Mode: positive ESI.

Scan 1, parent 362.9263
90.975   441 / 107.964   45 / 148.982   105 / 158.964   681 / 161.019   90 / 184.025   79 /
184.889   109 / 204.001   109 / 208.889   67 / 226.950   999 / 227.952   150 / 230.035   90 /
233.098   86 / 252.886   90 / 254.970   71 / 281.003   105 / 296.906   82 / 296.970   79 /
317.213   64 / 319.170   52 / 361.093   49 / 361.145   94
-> Reads as inorganic or metal-containing ion. (p = 0.80). It comes off at 14.5 min.

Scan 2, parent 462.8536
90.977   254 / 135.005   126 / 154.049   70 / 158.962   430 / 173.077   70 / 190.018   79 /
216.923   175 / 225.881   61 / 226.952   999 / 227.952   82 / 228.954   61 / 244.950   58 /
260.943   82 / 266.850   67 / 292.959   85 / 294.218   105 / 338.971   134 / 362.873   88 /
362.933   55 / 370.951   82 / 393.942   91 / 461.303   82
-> Reads as inorganic or metal-containing ion. A better scan would help confirm this. (p = 0.59). It comes off at 14.5 min.

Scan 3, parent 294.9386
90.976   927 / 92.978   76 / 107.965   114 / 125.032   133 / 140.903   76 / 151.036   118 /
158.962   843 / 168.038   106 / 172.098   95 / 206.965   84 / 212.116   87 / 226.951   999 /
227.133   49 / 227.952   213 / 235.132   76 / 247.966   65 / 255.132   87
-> Reads as salt cluster ion (C4O4F6Na3+). (p = 0.97). It comes off at 14.5 min.

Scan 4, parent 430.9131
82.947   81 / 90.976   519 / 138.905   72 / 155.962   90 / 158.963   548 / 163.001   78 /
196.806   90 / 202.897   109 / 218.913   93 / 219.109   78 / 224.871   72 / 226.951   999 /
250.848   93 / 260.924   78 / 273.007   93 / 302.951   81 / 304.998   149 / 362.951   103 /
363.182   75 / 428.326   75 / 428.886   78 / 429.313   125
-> Reads as inorganic or metal-containing ion. A better scan would help confirm this. (p = 0.78). It comes off at 14.5 min.

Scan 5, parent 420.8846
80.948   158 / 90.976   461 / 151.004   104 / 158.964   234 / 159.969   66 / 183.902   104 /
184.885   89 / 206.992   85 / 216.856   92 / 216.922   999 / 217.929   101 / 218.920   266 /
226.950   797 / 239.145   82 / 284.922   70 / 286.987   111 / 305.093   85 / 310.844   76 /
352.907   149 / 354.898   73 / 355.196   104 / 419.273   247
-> Reads as inorganic or metal-containing ion. A better scan would help confirm this. (p = 0.73). It comes off at 14.5 min.

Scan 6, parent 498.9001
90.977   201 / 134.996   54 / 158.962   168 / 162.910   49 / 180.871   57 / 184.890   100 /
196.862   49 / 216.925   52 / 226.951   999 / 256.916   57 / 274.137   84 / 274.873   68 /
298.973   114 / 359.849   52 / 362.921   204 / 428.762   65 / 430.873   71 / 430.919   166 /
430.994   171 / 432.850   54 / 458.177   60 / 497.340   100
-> Reads as inorganic or metal-containing ion. A better scan would help confirm this. (p = 0.63). It comes off at 14.5 min.

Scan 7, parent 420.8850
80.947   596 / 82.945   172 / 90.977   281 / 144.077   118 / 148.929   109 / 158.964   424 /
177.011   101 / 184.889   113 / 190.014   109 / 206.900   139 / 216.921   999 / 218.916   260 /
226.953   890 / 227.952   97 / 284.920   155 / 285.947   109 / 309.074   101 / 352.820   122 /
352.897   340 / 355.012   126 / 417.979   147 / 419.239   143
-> Reads as inorganic or metal-containing ion. A better scan would help confirm this. (p = 0.74). It comes off at 14.5 min.

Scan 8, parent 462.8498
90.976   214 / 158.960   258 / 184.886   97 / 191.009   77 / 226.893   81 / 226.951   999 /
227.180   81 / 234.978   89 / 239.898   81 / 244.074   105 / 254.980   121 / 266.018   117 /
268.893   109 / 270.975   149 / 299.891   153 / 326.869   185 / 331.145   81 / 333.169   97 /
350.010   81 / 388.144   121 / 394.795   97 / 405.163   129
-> Reads as inorganic or metal-containing ion. A better scan would help confirm this. (p = 0.75). It comes off at 14.5 min.

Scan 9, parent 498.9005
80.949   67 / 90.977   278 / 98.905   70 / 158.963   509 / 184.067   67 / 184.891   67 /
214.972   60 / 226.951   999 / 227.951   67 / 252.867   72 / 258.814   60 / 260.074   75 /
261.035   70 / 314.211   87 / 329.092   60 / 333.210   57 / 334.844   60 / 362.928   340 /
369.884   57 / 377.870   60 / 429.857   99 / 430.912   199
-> Reads as inorganic or metal-containing ion. A better scan would help confirm this. (p = 0.58). It comes off at 14.5 min.

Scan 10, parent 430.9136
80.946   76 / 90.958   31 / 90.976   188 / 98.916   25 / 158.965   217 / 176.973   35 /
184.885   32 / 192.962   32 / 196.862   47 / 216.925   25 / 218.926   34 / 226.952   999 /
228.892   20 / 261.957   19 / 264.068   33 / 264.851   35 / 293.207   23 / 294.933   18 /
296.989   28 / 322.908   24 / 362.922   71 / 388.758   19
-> Reads as inorganic or metal-containing ion. (p = 0.80). It comes off at 14.5 min.

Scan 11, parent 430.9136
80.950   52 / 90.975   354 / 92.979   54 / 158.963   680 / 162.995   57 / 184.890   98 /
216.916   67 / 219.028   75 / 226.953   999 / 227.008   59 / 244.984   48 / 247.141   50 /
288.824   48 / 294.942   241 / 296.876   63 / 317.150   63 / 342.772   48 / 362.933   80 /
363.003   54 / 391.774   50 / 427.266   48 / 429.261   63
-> Reads as inorganic or metal-containing ion. (p = 0.80). It comes off at 14.6 min.

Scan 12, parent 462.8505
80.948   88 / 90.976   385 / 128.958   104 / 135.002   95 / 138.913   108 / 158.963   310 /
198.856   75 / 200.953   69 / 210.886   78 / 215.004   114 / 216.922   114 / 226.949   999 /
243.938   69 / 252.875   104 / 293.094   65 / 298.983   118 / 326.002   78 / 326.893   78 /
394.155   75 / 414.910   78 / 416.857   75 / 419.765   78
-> Reads as inorganic or metal-containing ion. A better scan would help confirm this. (p = 0.78). It comes off at 14.6 min.

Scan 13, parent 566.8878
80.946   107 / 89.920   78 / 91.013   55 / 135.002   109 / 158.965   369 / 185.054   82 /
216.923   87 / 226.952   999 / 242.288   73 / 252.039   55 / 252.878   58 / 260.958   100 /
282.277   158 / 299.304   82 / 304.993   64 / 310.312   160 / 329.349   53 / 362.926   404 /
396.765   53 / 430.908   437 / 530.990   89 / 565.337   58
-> Reads as inorganic or metal-containing ion. A better scan would help confirm this. (p = 0.77). It comes off at 14.6 min.

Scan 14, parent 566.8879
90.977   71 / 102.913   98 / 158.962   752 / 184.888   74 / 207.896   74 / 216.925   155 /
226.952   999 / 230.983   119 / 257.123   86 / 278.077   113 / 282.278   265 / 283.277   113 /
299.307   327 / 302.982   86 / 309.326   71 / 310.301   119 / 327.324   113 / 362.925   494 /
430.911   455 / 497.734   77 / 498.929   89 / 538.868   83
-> Reads as inorganic or metal-containing ion. A better scan would help confirm this. (p = 0.78). It comes off at 14.6 min.

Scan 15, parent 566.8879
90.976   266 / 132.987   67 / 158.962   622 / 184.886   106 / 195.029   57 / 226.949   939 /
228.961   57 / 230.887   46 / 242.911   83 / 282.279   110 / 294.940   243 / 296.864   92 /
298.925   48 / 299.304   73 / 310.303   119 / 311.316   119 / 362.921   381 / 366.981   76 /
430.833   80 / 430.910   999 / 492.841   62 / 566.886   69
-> Reads as inorganic or metal-containing ion. (p = 0.80). It comes off at 14.6 min.

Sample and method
Organism: Mus musculus
Mass spectrometer: Bruker impact HD (Q-TOF)
Study design: Maternal and fetal metabolites of pregnant mice at embryonic day 16.5 were profiled by LC-MS.
Time: embryonic day 16.5
Project: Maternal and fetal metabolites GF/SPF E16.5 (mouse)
Keywords: Fetomaternal, Germ-Free, Pregnancy, Microbiome
MassIVE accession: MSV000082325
